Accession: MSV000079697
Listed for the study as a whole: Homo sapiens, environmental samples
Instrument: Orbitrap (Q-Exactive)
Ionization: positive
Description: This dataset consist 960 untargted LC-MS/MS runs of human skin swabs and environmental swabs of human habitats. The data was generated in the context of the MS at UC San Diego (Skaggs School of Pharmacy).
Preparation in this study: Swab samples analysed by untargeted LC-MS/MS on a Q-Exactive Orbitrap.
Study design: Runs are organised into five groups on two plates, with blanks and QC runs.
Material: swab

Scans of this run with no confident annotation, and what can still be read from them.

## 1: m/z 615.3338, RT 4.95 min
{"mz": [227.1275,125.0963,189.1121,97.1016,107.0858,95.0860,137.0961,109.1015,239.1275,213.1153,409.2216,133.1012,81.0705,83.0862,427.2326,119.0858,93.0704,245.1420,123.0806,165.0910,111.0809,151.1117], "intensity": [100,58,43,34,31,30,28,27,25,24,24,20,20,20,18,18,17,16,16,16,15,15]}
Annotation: Low-mass fragments fit 151.1117 C10H15O+, 137.0961 C9H13O+, 133.1012 C10H13+, 119.0858 C9H11+, 111.0809 C7H11O+, 109.1015 C8H13+, 107.0858 C8H11+, 97.1016 C7H13+, 95.0860 C7H11+, 93.0704 C7H9+, 83.0862 C6H11+, 81.0705 C6H9+. No confident formula. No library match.

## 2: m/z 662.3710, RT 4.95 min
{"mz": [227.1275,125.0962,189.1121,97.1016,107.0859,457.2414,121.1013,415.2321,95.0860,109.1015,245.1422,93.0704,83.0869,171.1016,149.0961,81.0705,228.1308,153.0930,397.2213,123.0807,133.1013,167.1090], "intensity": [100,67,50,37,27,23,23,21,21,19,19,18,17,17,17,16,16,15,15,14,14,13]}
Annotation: Low-mass fragments fit 171.1016 C9H15O3+, 149.0961 C10H13O+, 133.1013 C10H13+, 121.1013 C9H13+, 109.1015 C8H13+, 107.0859 C8H11+, 97.1016 C7H13+, 95.0860 C7H11+, 93.0704 C7H9+, 81.0705 C6H9+. No confident formula. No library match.

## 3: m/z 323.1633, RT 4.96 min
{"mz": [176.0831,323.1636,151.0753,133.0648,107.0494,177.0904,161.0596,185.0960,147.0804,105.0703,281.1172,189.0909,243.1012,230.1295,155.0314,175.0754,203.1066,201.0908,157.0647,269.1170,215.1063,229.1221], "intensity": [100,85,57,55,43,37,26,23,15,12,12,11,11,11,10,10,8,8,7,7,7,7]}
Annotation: Mass differences fit C3H6 to 281.1172. Formula candidates: C21H23O3+ (96% of fragment height). If C21H23O3+: fragment formulas: 281.1172 C18H17O3+, 269.1170 C17H17O3+, 243.1012 C15H15O3+, 229.1221 C15H17O2+, 215.1063 C14H15O2+, 203.1066 C13H15O2+, 201.0908 C13H13O2+, 189.0909 C12H13O2+, 185.0960 C13H13O+, 177.0904 C11H13O2+, 175.0754 C11H11O2+, 161.0596 C10H9O2+, 157.0647 C11H9O+, 151.0753 C9H11O2+, 147.0804 C10H11O+, 133.0648 C9H9O+, 107.0494 C7H7O+, 105.0703 C8H9+. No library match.

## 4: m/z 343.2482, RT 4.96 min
{"mz": [127.1118,240.2318,97.1016,343.2480,125.0962,109.1015,107.0858,81.0705,95.0860,79.0548,83.0861,93.0704,143.1066,163.0752,241.2352,121.1013,199.1329,133.1028,119.0871,83.0505,105.0350,137.0598], "intensity": [100,83,81,76,75,45,42,36,33,33,31,17,17,15,14,13,11,11,11,10,10,10], "ion": ["C8H15O+","","C7H13+","precursor","","C8H13+","C8H11+","C6H9+","C7H11+","C6H7+","C6H11+","C7H9+","C8H15O2+","C10H11O2+","","C9H13+","C11H19O3+","","","","","C8H9O2+"]}
Annotation: Ion formula probably C19H35O5+. A better scan would help confirm this. Confidence 0.89.

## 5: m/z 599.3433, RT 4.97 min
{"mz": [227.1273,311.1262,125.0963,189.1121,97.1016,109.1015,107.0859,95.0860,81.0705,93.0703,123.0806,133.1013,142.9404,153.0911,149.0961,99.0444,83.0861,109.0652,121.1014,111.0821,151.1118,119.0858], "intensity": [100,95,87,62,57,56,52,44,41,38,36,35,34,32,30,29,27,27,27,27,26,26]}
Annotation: Low-mass fragments fit 151.1118 C10H15O+, 149.0961 C10H13O+, 133.1013 C10H13+, 121.1014 C9H13+, 119.0858 C9H11+, 109.1015 C8H13+, 109.0652 C7H9O+, 107.0859 C8H11+, 99.0444 C5H7O2+, 97.1016 C7H13+, 95.0860 C7H11+, 93.0703 C7H9+, 83.0861 C6H11+, 81.0705 C6H9+. Formula candidates: C32H47N4O7+ (92% of fragment height). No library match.

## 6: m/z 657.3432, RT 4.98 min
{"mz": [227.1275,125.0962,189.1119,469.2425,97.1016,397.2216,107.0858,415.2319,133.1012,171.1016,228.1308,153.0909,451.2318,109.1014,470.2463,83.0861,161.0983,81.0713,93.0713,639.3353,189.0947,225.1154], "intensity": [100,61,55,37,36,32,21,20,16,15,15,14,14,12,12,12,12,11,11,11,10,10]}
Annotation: Mass differences fit H2O to 639.3353. Low-mass fragments fit 171.1016 C9H15O3+, 133.1012 C10H13+, 109.1014 C8H13+, 107.0858 C8H11+, 97.1016 C7H13+, 83.0861 C6H11+. No confident formula. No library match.

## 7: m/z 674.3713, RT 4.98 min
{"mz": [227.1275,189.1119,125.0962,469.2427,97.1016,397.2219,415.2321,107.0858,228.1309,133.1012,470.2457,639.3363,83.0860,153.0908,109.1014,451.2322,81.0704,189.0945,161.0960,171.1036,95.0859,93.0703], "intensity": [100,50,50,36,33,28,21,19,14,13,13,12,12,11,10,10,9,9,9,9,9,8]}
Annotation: Mass differences fit H2O + NH3 to 639.3363. Low-mass fragments fit 133.1012 C10H13+, 109.1014 C8H13+, 107.0858 C8H11+, 97.1016 C7H13+, 95.0859 C7H11+, 93.0703 C7H9+, 83.0860 C6H11+, 81.0704 C6H9+. No confident formula. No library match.

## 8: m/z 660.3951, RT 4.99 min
{"mz": [227.1273,125.0962,107.0858,189.1120,109.1015,95.0860,97.1016,81.0704,93.0704,163.1116,121.1014,123.0807,145.1010,119.0856,149.0980,265.1426,135.1168,83.0861,133.1012,95.0495,99.0445,109.0652], "intensity": [100,71,51,47,46,42,37,35,32,31,29,27,25,24,23,23,23,22,21,20,20,19], "ion": ["C12H19O4+","","C8H11+","C9H17O4+","C8H13+","C7H11+","C7H13+","C6H9+","C7H9+","C11H15O+","C9H13+","","C11H13+","C9H11+","","C15H21O4+","C10H15+","C6H11+","C10H13+","C6H7O+","C5H7O2+","C7H9O+"]}
Annotation: Ion formula probably C33H58NO12+. Another ion of the same compound would help confirm this. Confidence 0.59.
